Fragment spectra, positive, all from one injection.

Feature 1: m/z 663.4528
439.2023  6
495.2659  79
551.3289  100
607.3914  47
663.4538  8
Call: Likely Tris(2,4-di-tert-butylphenyl)phosphate, CC(C)(C)c1ccc(OP(=O)(Oc2ccc(C(C)(C)C)cc2C(C)(C)C)Oc2ccc(C(C)(C)C)cc2C(C)(C)C)c(C(C)(C)C)c1 (C42H63O4P, [M+H]+). Class: Organic phosphoric acids and derivatives. Eluted at 78.2 min.
Peak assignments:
m/z 439.2023 C26H32O4P+
m/z 495.2659 C30H40O4P+
m/z 551.3289 C34H48O4P+
m/z 607.3914 C38H56O4P+
m/z 663.4538 C42H64O4P+ precursor
Candidates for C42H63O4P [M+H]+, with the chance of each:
Tris(2,4-di-tert-butylphenyl)phosphate, CC(C)(C)c1ccc(OP(=O)(Oc2ccc(C(C)(C)C)cc2C(C)(C)C)Oc2ccc(C(C)(C)C)cc2C(C)(C)C)c(C(C)(C)C)c1: 0.80
tris(3,5-ditert-butylphenyl) phosphate, CC(C)(C)c1cc(OP(=O)(Oc2cc(C(C)(C)C)cc(C(C)(C)C)c2)Oc2cc(C(C)(C)C)cc(C(C)(C)C)c2)cc(C(C)(C)C)c1: 0.04
not listed: 0.16

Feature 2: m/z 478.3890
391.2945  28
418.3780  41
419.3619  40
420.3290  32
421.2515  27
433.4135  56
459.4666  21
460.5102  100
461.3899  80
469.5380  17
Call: Best ion formula, uncertain: C29H52NO4+. This scan alone may not settle the call. Much of the strong signal is not assigned to this ion. Eluted at 77.6 min.

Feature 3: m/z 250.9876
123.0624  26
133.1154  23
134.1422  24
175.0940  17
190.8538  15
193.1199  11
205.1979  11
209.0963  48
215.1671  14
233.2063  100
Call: Reads as inorganic or metal-containing ion. This scan alone may not settle the call. Eluted at 77.8 min.

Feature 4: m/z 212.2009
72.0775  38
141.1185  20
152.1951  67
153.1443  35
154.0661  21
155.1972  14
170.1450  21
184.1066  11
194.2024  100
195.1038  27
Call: Best ion formula, uncertain: C13H26NO+. This scan alone may not settle the call. Much of the strong signal is not assigned to this ion. Eluted at 77.9 min.

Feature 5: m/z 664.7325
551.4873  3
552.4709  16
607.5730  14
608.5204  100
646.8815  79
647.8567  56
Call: Reads as inorganic or metal-containing ion. Eluted at 78.2 min.

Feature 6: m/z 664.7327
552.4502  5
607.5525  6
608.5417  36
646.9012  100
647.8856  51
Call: Reads as inorganic or metal-containing ion. This scan alone may not settle the call. Eluted at 77.1 min.

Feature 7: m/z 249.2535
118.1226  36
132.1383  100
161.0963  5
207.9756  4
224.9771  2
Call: Low-mass fragments fit 132.1383 C7H18NO+, 118.1226 C6H16NO+. No confident formula. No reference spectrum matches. Eluted at 77.4 min.

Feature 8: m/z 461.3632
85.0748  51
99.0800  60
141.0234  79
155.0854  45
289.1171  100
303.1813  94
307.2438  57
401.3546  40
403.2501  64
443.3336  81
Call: Best ion formula, uncertain: C29H49O4+. This scan alone may not settle the call. Much of the strong signal is not assigned to this ion. Eluted at 78.1 min.

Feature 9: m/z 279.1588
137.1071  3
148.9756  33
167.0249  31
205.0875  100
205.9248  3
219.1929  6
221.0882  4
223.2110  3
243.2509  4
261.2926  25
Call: The ion is C16H23O4+. This scan alone may not settle the call. Eluted at 77.8 min.

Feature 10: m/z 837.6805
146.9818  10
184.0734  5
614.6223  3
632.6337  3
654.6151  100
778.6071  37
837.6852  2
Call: Probably SM 42:1;O2, C47H95N2O6P, as [M+Na]+. Eluted at 77.7 min.
Peak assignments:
m/z 146.9818 C2H5NaO4P+
m/z 778.6071 C44H86NNaO6P+
m/z 837.6852 C47H95N2NaO6P+ precursor

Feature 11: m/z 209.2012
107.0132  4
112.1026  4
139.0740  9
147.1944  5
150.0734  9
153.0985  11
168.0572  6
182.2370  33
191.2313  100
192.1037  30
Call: The ion is C13H25N2+. This scan alone may not settle the call. Much of the strong signal is not assigned to this ion. Eluted at 77.8 min.

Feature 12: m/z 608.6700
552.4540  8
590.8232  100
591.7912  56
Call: Reads as inorganic or metal-containing ion. This scan alone may not settle the call. Eluted at 77.3 min.

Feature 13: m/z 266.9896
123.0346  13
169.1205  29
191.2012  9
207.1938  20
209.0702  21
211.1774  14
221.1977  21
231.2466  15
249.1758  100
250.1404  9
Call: Reads as inorganic or metal-containing ion. This scan alone may not settle the call. Eluted at 77.7 min.

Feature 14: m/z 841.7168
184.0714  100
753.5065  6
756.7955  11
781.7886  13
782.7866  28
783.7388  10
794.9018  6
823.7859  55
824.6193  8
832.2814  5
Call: Best ion formula, uncertain: C49H98N2O6P+. Eluted at 78.1 min.

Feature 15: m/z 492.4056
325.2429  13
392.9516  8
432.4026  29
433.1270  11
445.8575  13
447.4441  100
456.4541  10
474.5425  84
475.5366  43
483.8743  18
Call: Best ion formula, uncertain: C30H54NO4+. This scan alone may not settle the call. Much of the strong signal is not assigned to this ion. Eluted at 77.4 min.

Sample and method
Species: Homo sapiens
Acquired on: LTQ Orbitrap Velos
Study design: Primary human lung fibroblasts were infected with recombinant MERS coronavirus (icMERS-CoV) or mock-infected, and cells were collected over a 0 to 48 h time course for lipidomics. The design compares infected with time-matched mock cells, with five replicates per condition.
Run details: method: lipidomics LC-MS/MS, positive mode, HSS T3, LTQ Orbitrap Velos; time: 12 h; treatment: mock infection (no virus); material: primary lung fibroblasts
Project: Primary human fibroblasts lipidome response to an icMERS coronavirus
